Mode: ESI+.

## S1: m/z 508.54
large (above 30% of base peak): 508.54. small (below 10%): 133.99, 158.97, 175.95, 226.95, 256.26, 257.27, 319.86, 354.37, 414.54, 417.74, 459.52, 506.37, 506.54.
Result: Best ion formula, uncertain: C34H70NO+. A better scan would help confirm this. RT 11.9 min.

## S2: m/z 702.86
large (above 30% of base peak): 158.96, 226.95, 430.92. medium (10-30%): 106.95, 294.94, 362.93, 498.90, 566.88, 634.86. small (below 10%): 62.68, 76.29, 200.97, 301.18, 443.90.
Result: Probably not a sample metabolite as such: salt cluster ion, C10H6O16F6Na9+. A better scan would help confirm this. (p = 0.74). RT 10.8 min.

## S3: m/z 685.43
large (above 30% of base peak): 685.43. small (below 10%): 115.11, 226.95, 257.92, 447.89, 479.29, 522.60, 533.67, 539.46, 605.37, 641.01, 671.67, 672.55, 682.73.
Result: Best ion formula, uncertain: C42H63NaO4P+. Another ion of the same compound would help confirm this. RT 11.5 min.

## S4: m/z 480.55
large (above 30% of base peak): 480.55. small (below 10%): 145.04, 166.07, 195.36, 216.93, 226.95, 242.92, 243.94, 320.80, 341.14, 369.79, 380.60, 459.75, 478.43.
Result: Best ion formula, uncertain: C33H70N+. A better scan would help confirm this. RT 10.3 min.

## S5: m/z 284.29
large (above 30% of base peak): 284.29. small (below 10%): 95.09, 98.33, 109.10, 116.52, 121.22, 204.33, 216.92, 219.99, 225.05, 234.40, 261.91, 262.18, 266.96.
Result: Best ion formula, uncertain: C18H38NO+. A better scan would help confirm this. RT 10.5 min.

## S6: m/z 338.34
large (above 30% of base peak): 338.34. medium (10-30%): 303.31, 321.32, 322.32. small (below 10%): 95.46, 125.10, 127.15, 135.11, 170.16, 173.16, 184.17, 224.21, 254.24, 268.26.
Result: Best ion formula, uncertain: C22H44NO+. A better scan would help confirm this. RT 10.0 min.

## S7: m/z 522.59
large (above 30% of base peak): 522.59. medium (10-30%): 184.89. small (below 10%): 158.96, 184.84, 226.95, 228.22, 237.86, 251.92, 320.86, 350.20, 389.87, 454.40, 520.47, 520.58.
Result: Best ion formula, uncertain: C36H76N+. A better scan would help confirm this. RT 10.5 min.

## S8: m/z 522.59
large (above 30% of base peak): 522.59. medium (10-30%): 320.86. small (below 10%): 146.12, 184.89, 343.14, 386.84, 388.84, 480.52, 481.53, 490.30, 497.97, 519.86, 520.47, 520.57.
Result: Best ion formula, uncertain: C36H76N+. A better scan would help confirm this. RT 11.1 min.

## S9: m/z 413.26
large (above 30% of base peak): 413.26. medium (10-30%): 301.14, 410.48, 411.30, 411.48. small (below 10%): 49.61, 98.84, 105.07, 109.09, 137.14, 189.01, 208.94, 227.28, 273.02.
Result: Best ion formula, uncertain: C24H38NaO4+. A better scan would help confirm this. RT 10.0 min.

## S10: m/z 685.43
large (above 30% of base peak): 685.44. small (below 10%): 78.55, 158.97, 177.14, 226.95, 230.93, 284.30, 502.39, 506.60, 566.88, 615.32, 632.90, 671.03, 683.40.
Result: Composition C42H63NaO4P+; not identified further. Another ion of the same compound would help confirm this. RT 12.1 min.

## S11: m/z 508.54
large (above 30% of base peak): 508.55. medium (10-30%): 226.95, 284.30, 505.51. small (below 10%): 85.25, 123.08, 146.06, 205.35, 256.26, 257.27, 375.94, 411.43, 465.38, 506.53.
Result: Best ion formula, uncertain: C34H70NO+. A better scan would help confirm this. RT 12.4 min.

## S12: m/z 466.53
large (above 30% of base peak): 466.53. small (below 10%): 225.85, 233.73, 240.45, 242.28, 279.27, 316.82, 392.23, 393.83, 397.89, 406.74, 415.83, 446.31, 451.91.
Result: Best ion formula, uncertain: C32H68N+. A better scan would help confirm this. RT 10.1 min.

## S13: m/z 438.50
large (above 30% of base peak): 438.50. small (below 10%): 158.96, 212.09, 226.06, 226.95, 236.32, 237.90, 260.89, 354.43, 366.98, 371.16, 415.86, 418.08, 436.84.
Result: Best ion formula, uncertain: C30H64N+. A better scan would help confirm this. RT 10.6 min.

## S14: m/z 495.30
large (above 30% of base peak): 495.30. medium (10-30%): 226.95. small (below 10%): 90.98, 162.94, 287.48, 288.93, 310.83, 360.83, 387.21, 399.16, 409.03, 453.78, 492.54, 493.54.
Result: Best ion formula, uncertain: C29H45NaO3P+. Another ion of the same compound would help confirm this. RT 9.9 min.

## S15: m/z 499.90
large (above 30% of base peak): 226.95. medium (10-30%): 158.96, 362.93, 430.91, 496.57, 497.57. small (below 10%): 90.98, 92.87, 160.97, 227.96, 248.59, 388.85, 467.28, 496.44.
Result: Reads as inorganic or metal-containing ion. A better scan would help confirm this. (p = 0.62). RT 12.2 min.

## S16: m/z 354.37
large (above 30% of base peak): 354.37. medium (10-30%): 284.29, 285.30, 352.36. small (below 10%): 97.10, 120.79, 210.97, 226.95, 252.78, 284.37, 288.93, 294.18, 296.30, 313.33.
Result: Best ion formula, uncertain: C23H48NO+. A better scan would help confirm this. RT 10.4 min.

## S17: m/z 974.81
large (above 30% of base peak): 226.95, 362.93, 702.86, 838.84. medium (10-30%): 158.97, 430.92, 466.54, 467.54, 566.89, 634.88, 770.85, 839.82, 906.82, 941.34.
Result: Best ion formula, uncertain: C63H108NO6+. A better scan would help confirm this. RT 11.9 min.

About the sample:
Sample origin: Cyanobacteria
MS platform: maXis
Study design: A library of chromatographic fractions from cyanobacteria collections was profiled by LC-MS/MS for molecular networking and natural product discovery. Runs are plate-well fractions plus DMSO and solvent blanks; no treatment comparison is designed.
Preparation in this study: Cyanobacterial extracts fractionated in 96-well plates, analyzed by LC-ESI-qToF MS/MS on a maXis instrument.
Sample metadata: method: LC-ESI-qToF MS/MS, maXis
Dataset: Cyanobacteria
Accession: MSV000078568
